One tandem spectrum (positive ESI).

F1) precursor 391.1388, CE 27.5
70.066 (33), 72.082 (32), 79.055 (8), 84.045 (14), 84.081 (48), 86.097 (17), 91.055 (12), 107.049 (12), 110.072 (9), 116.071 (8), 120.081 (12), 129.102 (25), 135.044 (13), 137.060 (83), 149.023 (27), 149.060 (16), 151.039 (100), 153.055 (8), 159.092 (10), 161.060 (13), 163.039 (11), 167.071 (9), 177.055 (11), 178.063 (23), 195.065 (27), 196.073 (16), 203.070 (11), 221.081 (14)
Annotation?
Small ions: 159.092 C10H11N2+, 153.055 C8H9O3+, 129.102 C6H13N2O+, 120.081 C8H10N+, 116.071 C5H10NO2+, 110.072 C5H8N3+, 107.049 C7H7O+, 91.055 C7H7+, 86.097 C5H12N+, 84.081 C5H10N+, 84.045 C4H6NO+. Possible markers: 86.097 (leucine or isoleucine immonium), 84.081 (lysine or pipecolate immonium).

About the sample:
Source given for the study: Bassia scoparia
Instrument: Q Exactive
Title: Reference metabolome of Bassia scoparia, several tissues, redundant spectra removed
